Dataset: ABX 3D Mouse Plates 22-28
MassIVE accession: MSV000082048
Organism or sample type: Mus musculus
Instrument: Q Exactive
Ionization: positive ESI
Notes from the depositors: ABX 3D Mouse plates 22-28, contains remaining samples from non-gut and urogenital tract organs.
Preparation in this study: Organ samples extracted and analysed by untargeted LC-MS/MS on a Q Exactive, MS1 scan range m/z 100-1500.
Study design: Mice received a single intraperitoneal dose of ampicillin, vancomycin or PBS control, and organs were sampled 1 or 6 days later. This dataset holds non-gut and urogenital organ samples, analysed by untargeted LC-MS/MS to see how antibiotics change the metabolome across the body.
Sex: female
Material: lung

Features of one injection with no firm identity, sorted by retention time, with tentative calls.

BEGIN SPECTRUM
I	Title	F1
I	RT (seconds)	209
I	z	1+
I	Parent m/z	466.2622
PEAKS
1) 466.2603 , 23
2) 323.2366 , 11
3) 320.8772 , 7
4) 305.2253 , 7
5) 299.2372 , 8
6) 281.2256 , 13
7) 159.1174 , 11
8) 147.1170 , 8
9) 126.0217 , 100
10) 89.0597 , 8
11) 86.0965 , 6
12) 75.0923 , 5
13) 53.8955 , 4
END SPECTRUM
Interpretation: The ion is C25H40NO5S+. Class: Steroids and steroid derivatives. This scan alone may not settle the call.

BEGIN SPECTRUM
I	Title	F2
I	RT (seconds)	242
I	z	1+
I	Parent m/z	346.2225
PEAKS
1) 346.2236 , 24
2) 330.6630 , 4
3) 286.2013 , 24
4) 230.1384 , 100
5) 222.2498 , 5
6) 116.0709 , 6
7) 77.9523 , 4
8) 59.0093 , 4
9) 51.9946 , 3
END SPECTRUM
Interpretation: Losses from the precursor: C2H4O2 to 286.2013. Tentative formulas, best first: C17H32NO6+ (score 0.66, explains 70%). Assuming C17H32NO6+: main product ions: 286.2013 C15H28NO4+, 230.1384 C11H20NO4+, 116.0709 C5H10NO2+. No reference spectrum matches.

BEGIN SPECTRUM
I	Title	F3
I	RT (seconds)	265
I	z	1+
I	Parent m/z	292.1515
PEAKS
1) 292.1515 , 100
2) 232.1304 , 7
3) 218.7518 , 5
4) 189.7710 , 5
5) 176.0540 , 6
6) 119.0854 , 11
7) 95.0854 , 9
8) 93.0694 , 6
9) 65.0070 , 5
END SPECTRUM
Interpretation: Losses from the precursor: C2H4O2 to 232.1304. Assigned ions: 232.1304 C12H19NNaO2+, 119.0854 C9H11+, 95.0854 C7H11+, 93.0694 C7H9+. Best ion formula, uncertain: C14H23NNaO4+.

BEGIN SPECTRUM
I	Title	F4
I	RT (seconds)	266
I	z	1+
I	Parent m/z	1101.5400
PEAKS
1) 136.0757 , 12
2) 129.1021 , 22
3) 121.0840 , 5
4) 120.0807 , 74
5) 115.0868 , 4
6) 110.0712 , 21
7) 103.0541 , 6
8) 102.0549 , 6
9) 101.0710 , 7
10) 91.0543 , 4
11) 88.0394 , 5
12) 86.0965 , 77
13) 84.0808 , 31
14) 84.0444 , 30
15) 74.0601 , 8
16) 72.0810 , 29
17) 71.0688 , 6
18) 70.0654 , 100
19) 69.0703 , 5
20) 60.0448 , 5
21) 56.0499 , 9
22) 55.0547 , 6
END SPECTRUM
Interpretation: Low-mass fragments fit 120.0807 C8H10N+, 86.0965 C5H12N+, 70.0654 C4H8N+. Formula: undetermined. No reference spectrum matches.

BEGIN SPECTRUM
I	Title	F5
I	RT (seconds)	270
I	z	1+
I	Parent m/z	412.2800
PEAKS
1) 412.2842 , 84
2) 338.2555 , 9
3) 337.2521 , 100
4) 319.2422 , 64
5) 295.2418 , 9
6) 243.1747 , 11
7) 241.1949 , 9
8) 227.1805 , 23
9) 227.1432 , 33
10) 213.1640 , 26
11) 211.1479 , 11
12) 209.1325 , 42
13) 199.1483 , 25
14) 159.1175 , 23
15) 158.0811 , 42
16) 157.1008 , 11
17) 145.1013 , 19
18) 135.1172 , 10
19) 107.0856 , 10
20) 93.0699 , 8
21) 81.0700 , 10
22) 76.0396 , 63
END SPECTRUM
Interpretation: Low-mass fragments fit 158.0811 C7H12NO3+, 145.1013 C11H13+, 76.0396 C2H6NO2+. Formula: undetermined. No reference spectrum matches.

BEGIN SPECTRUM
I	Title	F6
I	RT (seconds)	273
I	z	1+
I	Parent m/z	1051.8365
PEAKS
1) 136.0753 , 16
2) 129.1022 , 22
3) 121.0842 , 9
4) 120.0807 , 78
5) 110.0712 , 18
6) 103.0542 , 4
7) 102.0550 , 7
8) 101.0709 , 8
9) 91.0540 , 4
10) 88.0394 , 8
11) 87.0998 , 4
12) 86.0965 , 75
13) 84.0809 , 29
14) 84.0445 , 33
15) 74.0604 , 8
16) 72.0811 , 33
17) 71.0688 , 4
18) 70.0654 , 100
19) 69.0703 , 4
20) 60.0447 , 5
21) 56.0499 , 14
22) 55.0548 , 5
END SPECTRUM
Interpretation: Low-mass fragments fit 120.0807 C8H10N+, 86.0965 C5H12N+, 70.0654 C4H8N+. Formula: undetermined. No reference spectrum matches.

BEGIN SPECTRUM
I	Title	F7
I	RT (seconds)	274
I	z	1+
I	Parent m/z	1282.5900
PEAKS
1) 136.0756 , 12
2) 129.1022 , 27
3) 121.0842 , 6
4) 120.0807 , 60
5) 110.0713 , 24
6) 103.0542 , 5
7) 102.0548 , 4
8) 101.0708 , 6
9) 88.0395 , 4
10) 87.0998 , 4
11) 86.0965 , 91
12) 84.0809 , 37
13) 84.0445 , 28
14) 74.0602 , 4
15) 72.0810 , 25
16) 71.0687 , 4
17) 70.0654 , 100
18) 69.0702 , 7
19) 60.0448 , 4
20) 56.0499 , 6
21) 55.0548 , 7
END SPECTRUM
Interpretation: Low-mass fragments fit 120.0807 C8H10N+, 86.0965 C5H12N+, 70.0654 C4H8N+. Formula: undetermined. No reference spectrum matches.

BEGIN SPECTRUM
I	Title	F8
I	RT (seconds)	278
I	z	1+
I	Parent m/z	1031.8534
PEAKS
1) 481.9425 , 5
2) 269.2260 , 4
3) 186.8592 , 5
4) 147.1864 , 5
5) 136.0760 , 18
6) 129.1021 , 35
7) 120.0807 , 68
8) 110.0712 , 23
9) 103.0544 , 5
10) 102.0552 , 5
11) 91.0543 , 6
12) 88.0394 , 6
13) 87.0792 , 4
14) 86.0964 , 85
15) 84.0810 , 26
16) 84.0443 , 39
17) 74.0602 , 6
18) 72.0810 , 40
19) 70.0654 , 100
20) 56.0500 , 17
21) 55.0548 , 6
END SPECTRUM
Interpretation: Low-mass fragments fit 120.0807 C8H10N+, 86.0964 C5H12N+, 70.0654 C4H8N+. Formula: undetermined. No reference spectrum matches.

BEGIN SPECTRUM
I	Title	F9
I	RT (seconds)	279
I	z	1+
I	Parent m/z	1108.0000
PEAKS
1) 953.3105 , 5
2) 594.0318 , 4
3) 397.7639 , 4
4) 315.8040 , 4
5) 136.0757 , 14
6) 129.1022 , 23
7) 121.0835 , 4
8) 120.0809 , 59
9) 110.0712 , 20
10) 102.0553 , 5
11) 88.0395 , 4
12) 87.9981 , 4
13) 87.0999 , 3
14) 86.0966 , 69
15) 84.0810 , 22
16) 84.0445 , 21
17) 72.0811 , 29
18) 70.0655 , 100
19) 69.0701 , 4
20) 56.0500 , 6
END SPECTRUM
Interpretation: Low-mass fragments fit 120.0809 C8H10N+, 86.0966 C5H12N+, 70.0655 C4H8N+. Formula: undetermined. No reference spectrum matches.

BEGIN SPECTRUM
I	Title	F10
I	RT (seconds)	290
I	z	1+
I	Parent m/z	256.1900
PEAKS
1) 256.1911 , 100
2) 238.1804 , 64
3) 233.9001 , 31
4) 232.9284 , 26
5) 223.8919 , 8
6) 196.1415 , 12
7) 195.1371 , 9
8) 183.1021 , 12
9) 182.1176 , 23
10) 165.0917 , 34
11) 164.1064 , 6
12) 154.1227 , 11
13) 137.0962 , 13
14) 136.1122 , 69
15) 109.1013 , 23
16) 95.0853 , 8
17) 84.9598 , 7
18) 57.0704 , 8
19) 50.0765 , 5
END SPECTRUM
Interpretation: Losses from the precursor: H2O to 238.1804. Ion C14H26NO3+, likely [M+H]+ of C14H25NO3; structure open.
Structure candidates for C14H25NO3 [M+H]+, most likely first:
  CC(C)(C)NC(=O)C1CCC(C)(C(=O)O)C1(C)C, p=0.11
  not listed, p=0.89

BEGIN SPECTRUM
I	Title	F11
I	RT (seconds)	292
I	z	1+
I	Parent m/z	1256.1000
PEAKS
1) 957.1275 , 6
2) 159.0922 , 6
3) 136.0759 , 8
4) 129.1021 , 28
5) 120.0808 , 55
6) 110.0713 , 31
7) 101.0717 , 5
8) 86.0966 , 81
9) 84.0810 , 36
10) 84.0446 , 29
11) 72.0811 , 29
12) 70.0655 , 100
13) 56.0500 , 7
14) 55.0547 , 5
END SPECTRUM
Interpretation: Low-mass fragments fit 120.0808 C8H10N+, 86.0966 C5H12N+, 70.0655 C4H8N+. Formula: undetermined. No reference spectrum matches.

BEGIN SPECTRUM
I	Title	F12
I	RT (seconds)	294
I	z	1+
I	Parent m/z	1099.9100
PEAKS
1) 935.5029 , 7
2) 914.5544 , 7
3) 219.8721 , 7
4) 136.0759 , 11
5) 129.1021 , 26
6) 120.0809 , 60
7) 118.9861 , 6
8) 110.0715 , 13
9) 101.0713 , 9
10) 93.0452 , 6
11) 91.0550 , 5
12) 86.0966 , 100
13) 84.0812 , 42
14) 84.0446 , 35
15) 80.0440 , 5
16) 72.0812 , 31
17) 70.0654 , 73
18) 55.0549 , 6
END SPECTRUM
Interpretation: Low-mass fragments fit 120.0809 C8H10N+, 86.0966 C5H12N+, 70.0654 C4H8N+. Formula: undetermined. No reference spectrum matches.

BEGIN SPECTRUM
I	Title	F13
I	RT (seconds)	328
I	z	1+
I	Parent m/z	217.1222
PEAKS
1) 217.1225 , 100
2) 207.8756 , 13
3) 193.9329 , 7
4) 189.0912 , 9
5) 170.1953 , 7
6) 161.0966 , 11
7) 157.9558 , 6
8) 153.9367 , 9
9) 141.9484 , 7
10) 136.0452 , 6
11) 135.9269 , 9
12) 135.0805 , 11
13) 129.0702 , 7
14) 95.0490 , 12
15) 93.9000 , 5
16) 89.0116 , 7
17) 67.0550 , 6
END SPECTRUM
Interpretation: Losses from the precursor: C2H4 to 189.0912. Peaks explained: 189.0912 C12H13O2+, 161.0966 C11H13O+, 135.0805 C9H11O+, 129.0702 C10H9+, 95.0490 C6H7O+, 67.0550 C5H7+. Best ion formula, uncertain: C14H17O2+.

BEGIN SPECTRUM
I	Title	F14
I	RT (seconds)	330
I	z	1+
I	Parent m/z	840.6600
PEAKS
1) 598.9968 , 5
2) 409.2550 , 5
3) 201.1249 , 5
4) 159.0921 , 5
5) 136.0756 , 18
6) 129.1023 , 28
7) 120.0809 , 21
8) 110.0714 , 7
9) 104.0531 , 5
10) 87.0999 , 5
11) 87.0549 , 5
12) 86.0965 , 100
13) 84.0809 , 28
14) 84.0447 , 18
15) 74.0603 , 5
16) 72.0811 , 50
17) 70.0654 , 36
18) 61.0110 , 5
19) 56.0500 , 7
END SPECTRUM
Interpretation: Low-mass fragments fit 86.0965 C5H12N+, 72.0811 C4H10N+, 70.0654 C4H8N+. Formula: undetermined. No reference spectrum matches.

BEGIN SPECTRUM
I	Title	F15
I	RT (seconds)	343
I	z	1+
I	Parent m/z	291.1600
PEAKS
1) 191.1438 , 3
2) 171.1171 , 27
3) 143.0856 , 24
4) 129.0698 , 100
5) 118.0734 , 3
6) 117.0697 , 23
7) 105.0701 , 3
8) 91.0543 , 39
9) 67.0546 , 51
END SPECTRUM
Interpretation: Main product ions: 129.0698 C10H9+, 91.0543 C7H7+, 67.0546 C5H7+. Ion C17H23O4+, likely [M+H]+ of C17H22O4; structure open.
Structure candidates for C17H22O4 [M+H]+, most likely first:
  [(Z)-5-acetyloxy-7-phenylhept-2-enyl] acetate, CC(=O)OCC=CCC(CCc1ccccc1)OC(C)=O, p=0.10
  not listed, p=0.90

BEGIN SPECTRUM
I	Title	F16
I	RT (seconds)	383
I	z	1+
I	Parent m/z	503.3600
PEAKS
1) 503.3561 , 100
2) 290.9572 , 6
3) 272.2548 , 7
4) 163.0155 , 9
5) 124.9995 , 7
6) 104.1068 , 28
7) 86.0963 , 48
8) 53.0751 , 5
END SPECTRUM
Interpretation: Low-mass fragments fit 104.1068 C5H14NO+, 86.0963 C5H12N+. Formula: undetermined. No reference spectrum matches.

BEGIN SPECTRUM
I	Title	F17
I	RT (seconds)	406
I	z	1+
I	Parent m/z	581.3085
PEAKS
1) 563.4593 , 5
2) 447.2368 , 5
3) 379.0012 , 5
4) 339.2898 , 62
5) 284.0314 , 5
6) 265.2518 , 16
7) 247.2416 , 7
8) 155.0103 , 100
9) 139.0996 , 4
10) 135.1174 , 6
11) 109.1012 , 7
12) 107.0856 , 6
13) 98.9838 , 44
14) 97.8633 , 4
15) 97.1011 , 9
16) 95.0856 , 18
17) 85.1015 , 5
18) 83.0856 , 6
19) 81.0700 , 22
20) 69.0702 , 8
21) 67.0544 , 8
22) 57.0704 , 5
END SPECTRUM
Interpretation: Peaks explained: 339.2898 C21H39O3+, 155.0103 C3H8O5P+, 98.9838 H4O4P+. Tentatively the lipid LPI 18:1 (C27H51O12P, [M+H-H2O]+).

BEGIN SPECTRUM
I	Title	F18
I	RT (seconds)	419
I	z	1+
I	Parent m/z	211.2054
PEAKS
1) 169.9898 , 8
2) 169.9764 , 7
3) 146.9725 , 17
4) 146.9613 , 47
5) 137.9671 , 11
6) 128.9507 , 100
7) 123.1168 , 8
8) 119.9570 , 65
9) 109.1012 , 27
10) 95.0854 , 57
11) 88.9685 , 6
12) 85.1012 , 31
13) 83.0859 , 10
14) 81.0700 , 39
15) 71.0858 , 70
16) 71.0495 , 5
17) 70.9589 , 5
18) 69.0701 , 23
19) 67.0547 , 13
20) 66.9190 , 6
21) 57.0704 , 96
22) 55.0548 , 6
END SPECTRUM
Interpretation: Assigned ions: 95.0854 C7H11+, 81.0700 C6H9+, 71.0858 C5H11+, 57.0704 C4H9+. The ion is C14H27O+. Class: Fatty Acyls.

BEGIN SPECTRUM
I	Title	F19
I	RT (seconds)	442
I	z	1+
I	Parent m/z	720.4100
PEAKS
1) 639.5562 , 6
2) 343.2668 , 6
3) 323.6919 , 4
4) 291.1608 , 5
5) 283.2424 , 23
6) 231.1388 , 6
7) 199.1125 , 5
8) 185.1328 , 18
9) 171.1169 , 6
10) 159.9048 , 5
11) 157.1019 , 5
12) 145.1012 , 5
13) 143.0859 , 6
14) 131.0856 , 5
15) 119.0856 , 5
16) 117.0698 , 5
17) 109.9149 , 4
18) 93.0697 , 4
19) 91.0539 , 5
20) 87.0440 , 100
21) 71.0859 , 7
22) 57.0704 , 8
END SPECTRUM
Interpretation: Low-mass fragments fit 87.0440 C4H7O2+, 71.0859 C5H11+, 57.0704 C4H9+. Tentative formulas, best first: C42H58NO9+ (score 0.34, explains 81%). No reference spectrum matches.

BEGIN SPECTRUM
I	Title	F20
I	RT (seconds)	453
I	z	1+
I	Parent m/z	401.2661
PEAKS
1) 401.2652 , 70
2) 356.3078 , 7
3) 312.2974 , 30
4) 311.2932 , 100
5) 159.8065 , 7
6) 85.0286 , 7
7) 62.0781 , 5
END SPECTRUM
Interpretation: Best ion formula, uncertain: C23H38NaO4+. This ion alone may not settle the call. Much of the strong signal is not assigned to this ion.

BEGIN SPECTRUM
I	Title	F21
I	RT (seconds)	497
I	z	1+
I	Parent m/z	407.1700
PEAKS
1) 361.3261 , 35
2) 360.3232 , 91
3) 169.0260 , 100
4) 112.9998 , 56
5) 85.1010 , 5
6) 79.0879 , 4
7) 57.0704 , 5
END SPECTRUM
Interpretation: Low-mass fragments fit 85.1010 C6H13+, 57.0704 C4H9+. Formula: undetermined. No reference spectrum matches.

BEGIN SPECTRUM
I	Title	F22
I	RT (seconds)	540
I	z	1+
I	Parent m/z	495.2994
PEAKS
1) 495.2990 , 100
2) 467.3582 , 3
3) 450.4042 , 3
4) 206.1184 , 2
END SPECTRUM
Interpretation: The ion is C29H45NaO3P+. This ion alone may not settle the call.
